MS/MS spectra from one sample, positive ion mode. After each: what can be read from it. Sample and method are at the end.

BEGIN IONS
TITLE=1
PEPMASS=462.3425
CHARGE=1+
81.0702 17 C6H9+
93.0700 19 C7H9+
95.0856 15 C7H11+
104.1071 100 C5H14NO+
105.0700 15 C8H9+
107.0857 18 C8H11+
109.0649 18 C7H9O+
109.1013 13 C8H13+
119.0858 15 C9H11+
121.1013 15 C9H13+
131.0856 12 C10H11+
132.1022 23 C6H14NO2+
133.1014 17 C10H13+
135.0806 14 C9H11O+
145.1015 15 C11H13+
159.1170 13 C12H15+
161.0965 12 C11H13O+
462.3431 99 C24H48NO7+ (precursor)
END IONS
Best ion formula, uncertain: C24H48NO7+. This ion alone may not settle the call. Estimated probability 0.89. RT 566 s.

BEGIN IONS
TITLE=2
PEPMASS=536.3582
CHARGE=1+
83.0493 2
86.0966 5 C5H12N+
104.1071 100 C5H14NO+
107.0857 2
111.0442 6 C6H7O2+
115.0754 2
132.1021 25 C6H14NO2+
155.0704 28 C8H11O3+
178.1075 6 C7H16NO4+
187.0967 78 C9H15O4+
359.1705 24
536.3587 77 C30H50NO7+ (precursor)
END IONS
[M+H]+ of C30H49NO7; probably LDGCC 20:5, CCC=CCC=CCC=CCC=CCC=CCCCC(=O)OCC(O)COC(OCC[N+](C)(C)C)C(=O)[O-] or a near isomer. Estimated probability 0.82. RT 571 s.
Possible structures for C30H49NO7 [M+H]+ (probability): LDGCC 20:5, CCC=CCC=CCC=CCC=CCC=CCCCC(=O)OCC(O)COC(OCC[N+](C)(C)C)C(=O)[O-]: 28% | not listed: 72%

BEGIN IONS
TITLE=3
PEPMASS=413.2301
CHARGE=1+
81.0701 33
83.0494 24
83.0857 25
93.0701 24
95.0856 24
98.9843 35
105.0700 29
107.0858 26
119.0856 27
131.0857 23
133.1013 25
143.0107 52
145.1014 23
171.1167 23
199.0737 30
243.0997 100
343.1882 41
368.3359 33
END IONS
Candidate ion formulas, none certain: C18H38O8P+ (score 0.26, explains 95%). Low-mass fragments fit 171.1167 C13H15+, 145.1014 C11H13+, 133.1013 C10H13+, 131.0857 C10H11+, 119.0856 C9H11+, 107.0858 C8H11+, 105.0700 C8H9+, 95.0856 C7H11+, 93.0701 C7H9+, 83.0857 C6H11+, 83.0494 C5H7O+, 81.0701 C6H9+. RT 559 s.

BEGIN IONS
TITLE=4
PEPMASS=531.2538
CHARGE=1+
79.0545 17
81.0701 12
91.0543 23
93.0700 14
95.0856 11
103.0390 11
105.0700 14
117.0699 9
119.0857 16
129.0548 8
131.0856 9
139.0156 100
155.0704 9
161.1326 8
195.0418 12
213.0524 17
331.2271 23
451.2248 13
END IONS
Low-mass fragments fit 161.1326 C12H17+, 155.0704 C8H11O3+, 131.0856 C10H11+, 129.0548 C6H9O3+, 119.0857 C9H11+, 117.0699 C9H9+, 105.0700 C8H9+, 103.0390 C4H7O3+, 95.0856 C7H11+, 93.0700 C7H9+, 91.0543 C7H7+, 81.0701 C6H9+, 79.0545 C6H7+. Often a marker: 91.0543 (benzyl or tropylium); isomers are possible. RT 551 s.

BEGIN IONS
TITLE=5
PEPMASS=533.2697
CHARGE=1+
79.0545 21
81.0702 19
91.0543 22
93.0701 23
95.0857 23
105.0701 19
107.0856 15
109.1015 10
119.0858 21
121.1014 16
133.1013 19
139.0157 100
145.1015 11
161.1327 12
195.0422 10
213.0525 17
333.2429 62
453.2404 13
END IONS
Candidate ion formulas, none certain: C26H46O7PS+ (score 0.10, explains 100%). Low-mass fragments fit 161.1327 C12H17+, 145.1015 C11H13+, 133.1013 C10H13+, 121.1014 C9H13+, 119.0858 C9H11+, 109.1015 C8H13+, 107.0856 C8H11+, 105.0701 C8H9+, 95.0857 C7H11+, 93.0701 C7H9+, 91.0543 C7H7+, 81.0702 C6H9+, 79.0545 C6H7+. Often a marker: 91.0543 (benzyl or tropylium); isomers are possible. RT 562 s.

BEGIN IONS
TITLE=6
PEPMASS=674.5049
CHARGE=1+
86.0967 5
89.0599 3
97.0650 3
99.0806 5 C6H11O+
101.0963 4 C6H13O+
104.1071 15
115.0755 18 C6H11O2+
117.0911 100 C6H13O2+
125.0001 2
133.0859 3
175.1331 42 C9H19O3+
184.0736 18 C9H12O4+•
233.1751 16 C12H25O4+
291.2171 4
592.3871 3
END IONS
[M+NH4]+ of C33H68O12; probably PPG (11), CC(O)COC(C)COC(C)COC(C)COC(C)COC(C)COC(C)COC(C)COC(C)COC(C)COC(C)CO or a near isomer. Likely class: Organooxygen compounds. Estimated probability 0.82. RT 566 s.
Possible structures for C33H68O12 [M+NH4]+ (probability): PPG (11), CC(O)COC(C)COC(C)COC(C)COC(C)COC(C)COC(C)COC(C)COC(C)COC(C)COC(C)CO: 43% | not listed: 57%

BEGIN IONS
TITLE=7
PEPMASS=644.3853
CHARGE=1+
81.0701 6 C6H9+
85.0286 10 C4H5O2+
85.1013 4 C6H13+
91.0391 7 C3H7O3+
95.0857 10 C7H11+
97.0286 5 C5H5O2+
97.1013 4 C7H13+
109.1013 7 C8H13+
111.1170 4
123.1169 5 C9H15+
127.0391 5 C6H7O3+
137.1326 3
145.0497 7 C6H9O4+
163.0603 6 C6H11O5+
211.2059 19 C14H27O+
229.2166 5 C14H29O2+
285.2428 100 C17H33O3+
303.2533 29 C17H35O4+
END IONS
Best ion formula, uncertain: C29H58NO14+. RT 565 s.

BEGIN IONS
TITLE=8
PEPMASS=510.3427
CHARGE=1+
81.0703 5 C6H9+
93.0702 6 C7H9+
95.0492 5 C6H7O+
95.0857 8 C7H11+
99.0442 5 C5H7O2+
104.1071 100 C5H14NO+
107.0856 7 C8H11+
109.1013 5 C8H13+
119.0857 7 C9H11+
121.0285 5 C7H5O2+
121.1012 8 C9H13+
131.0856 5 C10H11+
132.1022 18 C6H14NO2+
133.1014 6 C10H13+
135.0806 6 C9H11O+
145.1011 5 C11H13+
149.0965 5 C10H13O+
510.3445 82 C28H48NO7+ (precursor)
END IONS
[M+H]+ of C28H47NO7; probably LDGCC 18:4, CCC=CCC=CCC=CCC=CCCCCC(=O)OCC(O)COC(OCC[N+](C)(C)C)C(=O)[O-] or a near isomer. Estimated probability 0.73. RT 565 s.

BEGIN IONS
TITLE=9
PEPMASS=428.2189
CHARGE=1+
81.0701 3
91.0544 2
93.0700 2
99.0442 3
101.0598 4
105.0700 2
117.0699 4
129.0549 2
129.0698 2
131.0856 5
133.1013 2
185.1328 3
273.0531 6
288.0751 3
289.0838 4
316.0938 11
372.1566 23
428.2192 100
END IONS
Reads as metal adduct ion. Estimated probability 0.66. RT 575 s.

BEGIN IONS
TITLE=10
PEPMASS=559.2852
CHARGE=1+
79.0545 18 C6H7+
81.0701 14 C6H9+
91.0543 21 C7H7+
93.0700 20 C7H9+
95.0856 14 C7H11+
105.0700 14 C8H9+
107.0856 10 C8H11+
117.0699 12 C9H9+
119.0856 15 C9H11+
121.1012 8 C9H13+
129.0547 8 C6H9O3+
131.0856 17 C10H11+
133.1013 9 C10H13+
139.0156 100 C3H8O4P+
145.1013 10 C11H13+
195.0418 18 C6H12O5P+
213.0524 16 C6H14O6P+
359.2583 36 C23H35O3+
END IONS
Best ion formula, uncertain: C28H48O7PS+. Estimated probability 0.85. RT 576 s.

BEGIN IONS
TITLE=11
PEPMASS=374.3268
81.0701 5 C6H9+
95.0856 5 C7H11+
107.0856 6 C8H11+
109.1014 4
119.0856 6 C9H11+
131.0857 4 C10H11+
133.1013 6 C10H13+
149.0963 5 C10H13O+
161.0963 5 C11H13O+
167.0341 6
183.0656 4
223.0965 7
239.1277 11
251.0916 23
255.2321 100 C16H31O2+
275.2010 5
283.1174 5
374.3265 24 C21H44NO4+ (precursor)
END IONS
Best ion formula, uncertain: C21H44NO4+. Estimated probability 0.56. RT 574 s.
Possible structures for C21H44NO4 [M]+ (probability): bis(2-hydroxyethyl)-methyl-(2-tetradecanoyloxyethyl)azanium, CCCCCCCCCCCCCC(=O)OCC[N+](C)(CCO)CCO: 27% | not listed: 73%

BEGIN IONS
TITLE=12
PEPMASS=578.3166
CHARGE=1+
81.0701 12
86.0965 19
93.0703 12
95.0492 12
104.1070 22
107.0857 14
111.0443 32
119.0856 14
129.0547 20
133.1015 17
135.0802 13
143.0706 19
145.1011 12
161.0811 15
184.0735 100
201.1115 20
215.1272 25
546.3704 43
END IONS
Low-mass fragments fit 161.0811 C7H13O4+, 145.1011 C11H13+, 143.0706 C7H11O3+, 135.0802 C9H11O+, 133.1015 C10H13+, 129.0547 C6H9O3+, 119.0856 C9H11+, 111.0443 C6H7O2+, 107.0857 C8H11+, 104.1070 C5H14NO+, 95.0492 C6H7O+, 93.0703 C7H9+, 86.0965 C5H12N+, 81.0701 C6H9+. Often a marker: 104.1070 (choline); isomers are possible. RT 575 s.

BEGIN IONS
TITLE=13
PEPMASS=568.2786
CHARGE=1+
79.0545 17 C6H7+
81.0701 25 C6H9+
93.0700 28 C7H9+
95.0856 17 C7H11+
107.0856 19 C8H11+
121.1013 28 C9H13+
131.0857 19 C10H11+
133.1013 19 C10H13+
135.1169 55 C10H15+
145.1013 16 C11H13+
147.1170 18 C11H15+
149.1327 41 C11H17+
159.1170 22 C12H15+
173.1327 19 C13H17+
205.1952 15 C15H25+
215.1798 97 C16H23+
233.1903 100 C16H25O+
325.2379 16 C19H33O4+
END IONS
Tentatively the lipid SQMG 16:3 (C25H42O11S, [M+NH4]+). Estimated probability 0.73. RT 564 s.

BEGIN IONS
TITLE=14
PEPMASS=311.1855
111.0441 4 C6H7O2+
153.0547 8 C8H9O3+
181.0497 5 C9H9O4+
181.1224 3
191.1068 4 C12H15O2+
209.1174 100 C12H17O3+
237.1123 84 C13H17O4+
255.1229 17 C13H19O5+
293.1750 7 C17H25O4+
311.1857 6 C17H27O5+ (precursor)
END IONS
Ion C17H27O5+, likely [M+H]+ of C17H26O5; structure open. Estimated probability 0.83. RT 549 s.

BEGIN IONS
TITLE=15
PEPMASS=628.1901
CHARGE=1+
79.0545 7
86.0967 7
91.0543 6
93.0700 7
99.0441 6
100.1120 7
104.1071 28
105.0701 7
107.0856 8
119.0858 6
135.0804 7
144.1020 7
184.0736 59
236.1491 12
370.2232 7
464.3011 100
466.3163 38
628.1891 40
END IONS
Low-mass fragments fit 144.1020 C7H14NO2+, 135.0804 C9H11O+, 119.0858 C9H11+, 107.0856 C8H11+, 105.0701 C8H9+, 104.1071 C5H14NO+, 100.1120 C6H14N+, 99.0441 C5H7O2+, 93.0700 C7H9+, 91.0543 C7H7+, 86.0967 C5H12N+, 79.0545 C6H7+. Often a marker: 104.1071 (choline); isomers are possible. RT 558 s.

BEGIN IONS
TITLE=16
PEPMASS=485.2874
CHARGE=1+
81.0701 5 C6H9+
83.0857 4 C6H11+
85.1013 6 C6H13+
95.0856 9 C7H11+
97.1013 3
98.9843 8 H4O4P+
109.1013 6 C8H13+
123.1169 2
139.0156 36 C3H8O4P+
155.0105 12 C3H8O5P+
173.0211 2
201.0346 19
285.2426 25 C17H33O3+
313.2740 100 C19H37O3+
449.2669 6 C22H42O7P+
END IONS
Tentatively the lipid LPG 16:0 (C22H45O9P, [M+H]+). Estimated probability 0.68. RT 563 s.

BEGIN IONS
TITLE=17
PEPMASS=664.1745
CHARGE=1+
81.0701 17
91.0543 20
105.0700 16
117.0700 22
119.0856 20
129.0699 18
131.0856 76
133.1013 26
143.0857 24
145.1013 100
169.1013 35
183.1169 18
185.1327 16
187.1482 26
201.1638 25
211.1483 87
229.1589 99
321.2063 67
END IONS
Low-mass fragments fit 169.1013 C13H13+, 145.1013 C11H13+, 143.0857 C11H11+, 133.1013 C10H13+, 131.0856 C10H11+, 129.0699 C10H9+, 119.0856 C9H11+, 117.0700 C9H9+, 105.0700 C8H9+, 91.0543 C7H7+, 81.0701 C6H9+. Often a marker: 91.0543 (benzyl or tropylium); isomers are possible. RT 575 s.

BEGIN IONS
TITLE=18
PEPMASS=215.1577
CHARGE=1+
81.0702 8 C6H9+
83.0858 26 C6H11+
88.0217 17 C3H6NS+
95.0856 15 C7H11+
97.0284 4
105.0700 34 C8H9+
116.0530 73 C5H10NS+
123.0442 100
123.0804 8
131.0857 7
137.0599 12
142.0687 7 C7H12NS+
145.1015 6
147.0444 5
155.1068 4
169.1013 4
187.1120 4
215.1582 44 C11H23N2S+ (precursor)
END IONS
Ion C11H23N2S+, likely [M+H]+ of C11H22N2S; structure open. Estimated probability 0.73. RT 552 s.

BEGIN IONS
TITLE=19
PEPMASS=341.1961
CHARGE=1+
81.0701 6 C6H9+
93.0700 7 C7H9+
95.0856 14 C7H11+
107.0857 13 C8H11+
121.1013 10 C9H13+
123.0805 14 C8H11O+
133.1013 9 C10H13+
139.0390 9 C7H7O3+
149.0962 6 C10H13O+
153.0911 12 C9H13O2+
167.1068 8 C10H15O2+
195.1017 100 C11H15O3+
209.1538 96 C13H21O2+
213.1420 8
225.1119 18 C12H17O4+
227.1279 42 C12H19O4+
249.1853 18 C16H25O2+
323.2229 8
END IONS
Ion C18H29O6+, likely [M+H]+ of C18H28O6; structure open. Estimated probability 0.88. RT 568 s.

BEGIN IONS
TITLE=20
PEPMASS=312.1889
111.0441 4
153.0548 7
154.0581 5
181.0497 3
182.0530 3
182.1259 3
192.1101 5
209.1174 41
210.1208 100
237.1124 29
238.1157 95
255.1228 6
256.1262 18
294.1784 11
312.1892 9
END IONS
Best ion formula, uncertain: C17H27O5+. The selected precursor is its M+1 isotope peak. RT 549 s.

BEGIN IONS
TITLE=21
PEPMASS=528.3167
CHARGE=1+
81.0701 31 C6H9+
91.0543 34 C7H7+
93.0700 36 C7H9+
95.0856 34 C7H11+
105.0700 40 C8H9+
119.0857 46 C9H11+
121.1013 33 C9H13+
131.0857 51 C10H11+
133.1013 49 C10H13+
145.1013 52 C11H13+
147.1169 30 C11H15+
159.1170 47 C12H15+
173.1326 54 C13H17+
213.1640 33 C16H21+
215.1797 100 C16H23+
229.1953 51 C17H25+
239.1797 61 C18H23+
257.1902 57 C18H25O+
END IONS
Best ion formula, uncertain: C27H46NO9+. Estimated probability 0.60. RT 577 s.

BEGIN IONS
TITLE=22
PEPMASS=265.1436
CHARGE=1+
107.0856 5 C8H11+
121.0285 9 C7H5O2+
121.1012 5 C9H13+
131.0855 5 C10H11+
135.0806 6 C9H11O+
145.1013 8 C11H13+
149.0599 80 C9H9O2+
173.0963 6 C12H13O+
177.0912 9 C11H13O2+
187.1122 5 C13H15O+
191.1069 5 C12H15O2+
205.1225 86 C13H17O2+
205.1589 5
219.1747 17
229.1590 6
233.1175 100 C14H17O3+
233.1520 14
247.1695 18
END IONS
Tentatively methyl 6-(4-ethoxyphenyl)-6-oxohexanoate, CCOc1ccc(C(=O)CCCCC(=O)OC)cc1 or a related isomer (C15H20O4, [M+H]+). Estimated probability 0.51. RT 576 s.
Possible structures for C15H20O4 [M+H]+ (probability): methyl 6-(4-ethoxyphenyl)-6-oxohexanoate, CCOc1ccc(C(=O)CCCCC(=O)OC)cc1: 44% | not listed: 56%

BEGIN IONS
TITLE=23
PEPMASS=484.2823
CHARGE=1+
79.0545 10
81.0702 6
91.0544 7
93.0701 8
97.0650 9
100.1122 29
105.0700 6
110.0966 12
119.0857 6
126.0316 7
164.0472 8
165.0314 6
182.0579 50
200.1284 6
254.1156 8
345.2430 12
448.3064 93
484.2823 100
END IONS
Neutral losses: HCl to 448.3064. Low-mass fragments fit 119.0857 C9H11+, 110.0966 C7H12N+, 105.0700 C8H9+, 100.1122 C6H14N+, 97.0650 C6H9O+, 93.0701 C7H9+, 91.0544 C7H7+, 81.0702 C6H9+, 79.0545 C6H7+. RT 572 s.

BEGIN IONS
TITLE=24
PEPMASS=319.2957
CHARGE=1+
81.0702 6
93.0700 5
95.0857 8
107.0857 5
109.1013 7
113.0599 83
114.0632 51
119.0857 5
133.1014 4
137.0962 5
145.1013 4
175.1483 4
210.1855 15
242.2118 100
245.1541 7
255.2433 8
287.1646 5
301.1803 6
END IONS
Low-mass fragments fit 113.0599 C6H9O2+, 109.1013 C8H13+, 95.0857 C7H11+, 81.0702 C6H9+. RT 554 s.

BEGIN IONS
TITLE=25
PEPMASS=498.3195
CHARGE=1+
83.0858 2
86.0967 18 C5H12N+
89.0599 12 C4H9O2+
93.0700 2
95.0857 2
97.1014 4
104.1071 97 C5H14NO+
107.0857 3
109.0650 2
111.1169 2
125.0000 7 C2H6O4P+
133.0861 8 C6H13O3+
133.1012 2
184.0736 100 C5H15NO4P+
283.1757 11
448.2833 7 C22H43NO6P+
480.3077 2
498.3203 26 C23H49NO8P+ (precursor)
END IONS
Tentatively the lipid LPC 15:0;O (C23H48NO8P, [M+H]+). Estimated probability 0.85. RT 555 s.

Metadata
Source given for the study: Ocean Environmental Samples
Mass spectrometer: Q Exactive
Study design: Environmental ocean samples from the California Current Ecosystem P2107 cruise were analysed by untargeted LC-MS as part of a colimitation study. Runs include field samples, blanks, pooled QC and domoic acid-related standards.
Method: Q Exactive
Study: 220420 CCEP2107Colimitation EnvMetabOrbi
